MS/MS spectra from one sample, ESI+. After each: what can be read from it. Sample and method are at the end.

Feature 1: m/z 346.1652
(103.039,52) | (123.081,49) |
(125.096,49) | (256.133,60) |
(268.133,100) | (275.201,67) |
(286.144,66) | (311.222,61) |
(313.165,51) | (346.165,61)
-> Best ion formula, uncertain: C19H24NO5+. Estimated probability 0.63. It comes off at 3.5 min.
Annotated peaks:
  346.165 = C19H24NO5+ precursor
  286.144 = C17H20NO3+ loss of C2H4O2
  268.133 = C17H18NO2+ loss of C2H6O3
  256.133 = C16H18NO2+ loss of C3H6O3
  125.096 = C8H13O+
  123.081 = C8H11O+
  103.039 = C4H7O3+

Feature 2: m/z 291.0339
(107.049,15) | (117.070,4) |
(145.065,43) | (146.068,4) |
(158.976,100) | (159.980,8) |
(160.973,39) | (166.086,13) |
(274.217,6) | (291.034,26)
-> Best ion formula, uncertain: C16H13Cl2O+. Estimated probability 0.89. It comes off at 3.5 min.
Annotated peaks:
  291.034 = C16H13Cl2O+ precursor
  158.976 = C7H5Cl2+ loss of C9H8O
  145.065 = C10H9O+ loss of C6H4Cl2
  117.070 = C9H9+ loss of C7H4Cl2O
  107.049 = C7H7O+ loss of C9H6Cl2

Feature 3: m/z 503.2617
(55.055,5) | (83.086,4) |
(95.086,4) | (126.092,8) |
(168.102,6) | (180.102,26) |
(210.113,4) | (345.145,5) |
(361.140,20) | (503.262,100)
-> Best ion formula, uncertain: C26H40NaO8+. Another ion of the same compound would help confirm this. It comes off at 3.5 min.

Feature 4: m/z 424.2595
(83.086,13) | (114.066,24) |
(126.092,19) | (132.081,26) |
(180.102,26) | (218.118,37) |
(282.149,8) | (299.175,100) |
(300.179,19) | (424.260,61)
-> Best ion formula, uncertain: C25H34N3O3+. Estimated probability 0.51. It comes off at 3.5 min.
Annotated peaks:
  424.260 = C25H34N3O3+ precursor
  299.175 = C18H23N2O2+ loss of C7H11NO
  282.149 = C18H20NO2+ loss of C7H14N2O
  218.118 = C13H16NO2+
  180.102 = C10H14NO2+
  132.081 = C9H10N+
  126.092 = C7H12NO+
  114.066 = C4H8N3O+
  83.086 = C6H11+

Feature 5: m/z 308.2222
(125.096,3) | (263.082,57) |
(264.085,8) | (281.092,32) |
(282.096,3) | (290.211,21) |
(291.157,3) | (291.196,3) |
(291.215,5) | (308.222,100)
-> Composition C18H30NO3+; not identified further. It comes off at 3.5 min.

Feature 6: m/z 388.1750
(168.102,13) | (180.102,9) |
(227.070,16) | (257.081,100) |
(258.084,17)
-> Ion C21H26NO6+, likely [M+NH4]+ of C21H22O6; structure open. Estimated probability 0.71. It comes off at 3.5 min.
Possible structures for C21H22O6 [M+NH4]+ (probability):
  CC(C)=CCC(OC(=O)C=C(C)C)C1=CC(=O)c2c(O)ccc(O)c2C1=O (0.16)
  none of these (0.84)
Annotated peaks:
  257.081 = C15H13O4+ loss of C6H13NO2
  227.070 = C14H11O3+ loss of C7H15NO3
  180.102 = C10H14NO2+
  168.102 = C9H14NO2+

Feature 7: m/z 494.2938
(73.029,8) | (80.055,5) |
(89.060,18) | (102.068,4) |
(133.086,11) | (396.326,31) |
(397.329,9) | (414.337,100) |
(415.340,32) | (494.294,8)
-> Ion C27H44NO5S+, likely [M+H]+ of C27H43NO5S; structure open. Estimated probability 0.79. It comes off at 3.5 min.
Annotated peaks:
  494.294 = C27H44NO5S+ precursor
  414.337 = C27H44NO2+ loss of SO3
  396.326 = C27H42NO+ loss of H2O4S
  73.029 = C3H5O2+

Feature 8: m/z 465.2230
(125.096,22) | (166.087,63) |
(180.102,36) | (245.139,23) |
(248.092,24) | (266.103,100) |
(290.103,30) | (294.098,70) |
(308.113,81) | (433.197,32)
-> Losses from the precursor: CH4O to 433.197. By mass alone: 166.087 C9H12NO2+, 125.096 C8H13O+. Formula candidates: C23H33N2O8+ (93% of fragment height). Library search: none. It comes off at 3.5 min.

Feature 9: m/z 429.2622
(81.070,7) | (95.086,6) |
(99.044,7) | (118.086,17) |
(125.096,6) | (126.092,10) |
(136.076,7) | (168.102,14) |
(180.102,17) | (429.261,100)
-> By mass alone: 168.102 C9H14NO2+, 136.076 C8H10NO+, 126.092 C7H12NO+, 125.096 C8H13O+, 118.086 C5H12NO2+, 99.044 C5H7O2+, 95.086 C7H11+, 81.070 C6H9+. Often a marker: 136.076 (tyrosine immonium); isomers are possible. No formula scored well. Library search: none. It comes off at 3.6 min.

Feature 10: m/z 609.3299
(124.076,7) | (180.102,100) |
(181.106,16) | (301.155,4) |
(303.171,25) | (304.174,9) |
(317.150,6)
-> Best ion formula, uncertain: C33H45N4O7+. Likely class: Tetrapyrroles and derivatives. Estimated probability 0.87. It comes off at 3.6 min.
Annotated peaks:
  317.150 = C17H21N2O4+
  303.171 = C17H23N2O3+
  301.155 = C17H21N2O3+
  180.102 = C10H14NO2+
  124.076 = C7H10NO+

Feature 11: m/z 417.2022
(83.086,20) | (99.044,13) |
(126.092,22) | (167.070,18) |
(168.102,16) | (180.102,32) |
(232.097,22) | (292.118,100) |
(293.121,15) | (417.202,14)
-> Best ion formula, uncertain: C22H29N2O6+. This scan alone may not settle the call. Estimated probability 0.75. It comes off at 3.6 min.
Annotated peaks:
  417.202 = C22H29N2O6+ precursor
  292.118 = C15H18NO5+ loss of C7H11NO
  232.097 = C13H14NO3+ loss of C9H15NO3
  180.102 = C10H14NO2+
  168.102 = C9H14NO2+
  167.070 = C9H11O3+
  126.092 = C7H12NO+
  99.044 = C5H7O2+
  83.086 = C6H11+

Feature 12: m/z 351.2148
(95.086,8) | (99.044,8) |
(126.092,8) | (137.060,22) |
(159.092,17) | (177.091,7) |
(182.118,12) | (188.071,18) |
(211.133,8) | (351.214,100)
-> Ion C18H32NaO5+, likely [M+Na]+ of C18H32O5; structure open. This scan alone may not settle the call. Estimated probability 0.81. It comes off at 3.6 min.
Annotated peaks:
  351.214 = C18H32NaO5+ precursor
  211.133 = C12H19O3+ loss of C6H13NaO2
  177.091 = C11H13O2+ loss of C7H19NaO3
  137.060 = C8H9O2+
  99.044 = C5H7O2+
  95.086 = C7H11+

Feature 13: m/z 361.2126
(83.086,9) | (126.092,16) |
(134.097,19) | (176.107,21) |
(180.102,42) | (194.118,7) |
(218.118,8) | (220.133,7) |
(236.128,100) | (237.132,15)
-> Best ion formula, uncertain: C20H29N2O4+. This scan alone may not settle the call. Estimated probability 0.72. It comes off at 3.6 min.
Annotated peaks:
  236.128 = C13H18NO3+ loss of C7H11NO
  220.133 = C13H18NO2+ loss of C7H11NO2
  218.118 = C13H16NO2+ loss of C7H13NO2
  194.118 = C11H16NO2+ loss of C9H13NO2
  180.102 = C10H14NO2+ loss of C10H15NO2
  176.107 = C11H14NO+ loss of C9H15NO3
  134.097 = C9H12N+
  126.092 = C7H12NO+
  83.086 = C6H11+

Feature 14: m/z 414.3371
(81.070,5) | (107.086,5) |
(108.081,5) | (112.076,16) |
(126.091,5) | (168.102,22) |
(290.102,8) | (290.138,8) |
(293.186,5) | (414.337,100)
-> Best ion formula, uncertain: C27H44NO2+. Estimated probability 0.56. It comes off at 3.6 min.
Possible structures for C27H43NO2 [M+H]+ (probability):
  CC1C=CC2(NC1)OC1CC3C4CCC5CC(O)CCC5(C)C4CCC3(C)C1C2C (in silico) (0.07)
  CC1CN=C(C(=O)C(C)C2CCC3C4CCC5CC(O)CCC5(C)C4CCC23C)C1 (0.05)
  CC1CNC2=C(C1)OC1CC3C4CCC5CC(O)CCC5(C)C4CCC3(C)C1C2C (0.04)
  none of these (0.84)
Annotated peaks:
  414.337 = C27H44NO2+ precursor
  168.102 = C9H14NO2+
  126.091 = C7H12NO+
  112.076 = C6H10NO+
  108.081 = C7H10N+
  107.086 = C8H11+
  81.070 = C6H9+

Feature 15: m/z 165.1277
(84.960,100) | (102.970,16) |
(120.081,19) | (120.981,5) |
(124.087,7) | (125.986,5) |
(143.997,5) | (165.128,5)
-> By mass alone: 124.087 C6H10N3+, 120.081 C8H10N+. Often a marker: 120.081 (phenylalanine immonium); isomers are possible. No formula scored well. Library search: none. It comes off at 3.6 min.

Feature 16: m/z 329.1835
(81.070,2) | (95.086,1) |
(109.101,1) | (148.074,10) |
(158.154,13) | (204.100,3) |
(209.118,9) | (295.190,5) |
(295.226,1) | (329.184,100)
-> Best ion formula, uncertain: C17H26N2NaO3+. This scan alone may not settle the call. Estimated probability 0.71. It comes off at 3.7 min.
Annotated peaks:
  329.184 = C17H26N2NaO3+ precursor
  209.118 = C12H17O3+ loss of C5H9N2Na
  204.100 = C10H15NNaO2+ loss of C7H11NO
  158.154 = C9H20NO+ loss of C8H6NNaO2
  148.074 = C7H11NNaO+ loss of C10H15NO2
  109.101 = C8H13+
  95.086 = C7H11+
  81.070 = C6H9+

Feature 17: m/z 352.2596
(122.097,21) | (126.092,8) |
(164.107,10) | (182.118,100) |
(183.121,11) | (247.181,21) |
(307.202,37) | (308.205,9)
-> Best ion formula, uncertain: C19H34N3O3+. Estimated probability 0.82. It comes off at 3.7 min.
Annotated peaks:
  307.202 = C17H27N2O3+ loss of C2H7N
  247.181 = C15H23N2O+ loss of C4H11NO2
  182.118 = C10H16NO2+ loss of C9H18N2O
  164.107 = C10H14NO+ loss of C9H20N2O2
  126.092 = C7H12NO+
  122.097 = C8H12N+

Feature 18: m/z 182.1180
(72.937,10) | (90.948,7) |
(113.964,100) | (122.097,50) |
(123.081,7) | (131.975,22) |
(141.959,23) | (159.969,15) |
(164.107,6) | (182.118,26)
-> Composition C10H16NO2+; not identified further. This scan alone may not settle the call. Much of the strong signal is not assigned to this ion. It comes off at 3.7 min.

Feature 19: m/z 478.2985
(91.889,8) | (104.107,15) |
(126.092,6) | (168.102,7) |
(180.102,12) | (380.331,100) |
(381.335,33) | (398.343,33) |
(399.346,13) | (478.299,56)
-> Best ion formula, uncertain: C27H44NO4S+. Estimated probability 0.61. It comes off at 3.7 min.
Annotated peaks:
  478.299 = C27H44NO4S+ precursor
  398.343 = C27H44NO+ loss of SO3
  380.331 = C27H42N+ loss of H2O4S
  180.102 = C10H14NO2+
  168.102 = C9H14NO2+
  126.092 = C7H12NO+
  104.107 = C5H14NO+

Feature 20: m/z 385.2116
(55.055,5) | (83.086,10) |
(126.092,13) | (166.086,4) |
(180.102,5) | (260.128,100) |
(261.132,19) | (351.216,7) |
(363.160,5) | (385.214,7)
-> By mass alone: 126.092 C7H12NO+, 83.086 C6H11+, 55.055 C4H7+. No formula scored well. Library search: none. It comes off at 3.7 min.

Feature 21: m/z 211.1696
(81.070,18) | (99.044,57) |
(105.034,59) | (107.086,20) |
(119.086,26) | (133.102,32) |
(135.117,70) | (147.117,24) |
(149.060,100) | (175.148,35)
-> Ion C13H23O2+, likely [M+H]+ of C13H22O2; structure open. Estimated probability 0.99. It comes off at 3.7 min.
Annotated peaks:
  175.148 = C13H19+ loss of 2 H2O
  147.117 = C11H15+ loss of C2H8O2
  135.117 = C10H15+ loss of C3H8O2
  133.102 = C10H13+ loss of C3H10O2
  107.086 = C8H11+ loss of C5H12O2
  99.044 = C5H7O2+ loss of C8H16
  81.070 = C6H9+ loss of C7H14O2

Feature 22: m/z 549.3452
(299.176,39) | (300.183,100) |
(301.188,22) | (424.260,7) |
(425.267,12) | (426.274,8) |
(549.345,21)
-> Ion C32H45N4O4+, likely [M+H]+ of C32H44N4O4; structure open. Likely class: Tetrapyrroles and derivatives. This scan alone may not settle the call. Estimated probability 0.87. It comes off at 3.7 min.
Annotated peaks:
  549.345 = C32H45N4O4+ precursor
  425.267 = C25H35N3O3+•
  424.260 = C25H34N3O3+ loss of C7H11NO
  300.183 = C18H24N2O2+•
  299.176 = C18H23N2O2+

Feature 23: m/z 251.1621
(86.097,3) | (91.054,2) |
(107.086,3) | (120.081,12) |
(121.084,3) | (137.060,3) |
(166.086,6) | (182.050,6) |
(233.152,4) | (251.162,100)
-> Losses from the precursor: H2O to 233.152. By mass alone: 86.097 C5H12N+. Often a marker: 86.097 (leucine or isoleucine immonium); isomers are possible. No formula scored well. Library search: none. It comes off at 3.7 min.

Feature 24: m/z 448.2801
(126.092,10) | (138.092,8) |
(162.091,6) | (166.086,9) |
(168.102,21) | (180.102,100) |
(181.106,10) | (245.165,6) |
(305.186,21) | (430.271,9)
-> Best ion formula, uncertain: C24H38N3O5+. Estimated probability 0.61. It comes off at 3.7 min.
Annotated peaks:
  430.271 = C24H36N3O4+ loss of H2O
  305.186 = C17H25N2O3+ loss of C7H13NO2
  245.165 = C15H21N2O+
  180.102 = C10H14NO2+
  168.102 = C9H14NO2+
  166.086 = C9H12NO2+
  162.091 = C10H12NO+
  138.092 = C8H12NO+
  126.092 = C7H12NO+

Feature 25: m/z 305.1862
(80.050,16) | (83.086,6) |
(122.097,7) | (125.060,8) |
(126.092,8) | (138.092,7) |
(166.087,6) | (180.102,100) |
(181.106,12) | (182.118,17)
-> Best ion formula, uncertain: C17H25N2O3+. May be an in-source fragment. Estimated probability 0.51. It comes off at 3.8 min.
Annotated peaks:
  182.118 = C10H16NO2+ loss of C7H9NO
  180.102 = C10H14NO2+ loss of C7H11NO
  166.087 = C9H12NO2+ loss of C8H13NO
  138.092 = C8H12NO+ loss of C9H13NO2
  126.092 = C7H12NO+ loss of C10H13NO2
  125.060 = C7H9O2+ loss of C10H16N2O
  122.097 = C8H12N+ loss of C9H13NO3
  83.086 = C6H11+
  80.050 = C5H6N+

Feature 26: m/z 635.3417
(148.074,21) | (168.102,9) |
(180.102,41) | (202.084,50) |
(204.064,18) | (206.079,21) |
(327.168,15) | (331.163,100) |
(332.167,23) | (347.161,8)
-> Best ion formula, uncertain: C33H48N4NaO7+. This scan alone may not settle the call. Estimated probability 0.71. It comes off at 3.8 min.
Annotated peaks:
  347.161 = C18H23N2O5+
  331.163 = C16H24N2NaO4+
  327.168 = C17H24N2NaO3+
  206.079 = C9H13NNaO3+
  204.064 = C9H11NNaO3+
  202.084 = C10H13NNaO2+
  180.102 = C10H14NO2+
  168.102 = C9H14NO2+
  148.074 = C7H11NNaO+

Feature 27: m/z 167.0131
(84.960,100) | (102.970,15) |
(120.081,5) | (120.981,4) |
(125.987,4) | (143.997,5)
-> Likely calcium adduct ion: CaC5H7N2O2+. Estimated probability 0.86. It comes off at 3.8 min.

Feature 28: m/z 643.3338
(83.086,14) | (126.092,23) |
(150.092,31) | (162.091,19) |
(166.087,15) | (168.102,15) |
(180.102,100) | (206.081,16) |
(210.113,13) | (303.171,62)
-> By mass alone: 168.102 C9H14NO2+, 166.087 C9H12NO2+, 150.092 C9H12NO+, 126.092 C7H12NO+, 83.086 C6H11+. Formula candidates: C33H47N4O9+ (93% of fragment height). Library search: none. It comes off at 3.8 min.

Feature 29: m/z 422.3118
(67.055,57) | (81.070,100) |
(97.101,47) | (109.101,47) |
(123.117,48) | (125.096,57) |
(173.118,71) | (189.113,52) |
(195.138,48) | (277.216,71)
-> Likely the lipid MG 18:1;O3 (C21H40O7, [M+NH4]+). Estimated probability 0.84. It comes off at 3.8 min.
Annotated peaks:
  277.216 = C18H29O2+ loss of C3H15NO5
  195.138 = C12H19O2+
  189.113 = C9H17O4+
  173.118 = C9H17O3+
  125.096 = C8H13O+
  123.117 = C9H15+
  109.101 = C8H13+
  97.101 = C7H13+
  81.070 = C6H9+
  67.055 = C5H7+

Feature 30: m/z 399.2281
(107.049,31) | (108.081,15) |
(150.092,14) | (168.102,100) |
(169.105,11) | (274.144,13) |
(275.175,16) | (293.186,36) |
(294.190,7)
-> Ion C23H31N2O4+, likely [M+H]+ of C23H30N2O4; structure open. Estimated probability 0.85. It comes off at 3.8 min.
Annotated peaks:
  293.186 = C16H25N2O3+ loss of C7H6O
  275.175 = C16H23N2O2+ loss of C7H8O2
  274.144 = C16H20NO3+ loss of C7H11NO
  168.102 = C9H14NO2+
  150.092 = C9H12NO+
  108.081 = C7H10N+
  107.049 = C7H7O+

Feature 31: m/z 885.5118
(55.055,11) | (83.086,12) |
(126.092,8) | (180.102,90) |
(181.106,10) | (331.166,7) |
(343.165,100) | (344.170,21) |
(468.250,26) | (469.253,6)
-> By mass alone: 126.092 C7H12NO+, 83.086 C6H11+, 55.055 C4H7+. No formula scored well. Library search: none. It comes off at 3.8 min.

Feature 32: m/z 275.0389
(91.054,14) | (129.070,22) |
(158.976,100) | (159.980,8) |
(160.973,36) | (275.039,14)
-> Best ion formula, uncertain: C16H13Cl2+. Estimated probability 0.80. It comes off at 3.8 min.
Annotated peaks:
  275.039 = C16H13Cl2+ precursor
  158.976 = C7H5Cl2+ loss of C9H8
  129.070 = C10H9+ loss of C6H4Cl2
  91.054 = C7H7+ loss of C9H6Cl2

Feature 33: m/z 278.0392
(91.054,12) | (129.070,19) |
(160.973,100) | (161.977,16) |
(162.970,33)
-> Likely inorganic or metal-containing ion. Estimated probability 0.80. It comes off at 3.8 min.

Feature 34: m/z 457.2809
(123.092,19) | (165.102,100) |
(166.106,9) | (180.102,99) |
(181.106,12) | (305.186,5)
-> Best ion formula, uncertain: C25H37N4O4+. Estimated probability 0.51. It comes off at 3.8 min.
Annotated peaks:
  305.186 = C17H25N2O3+ loss of C8H12N2O
  180.102 = C10H14NO2+
  165.102 = C9H13N2O+
  123.092 = C7H11N2+
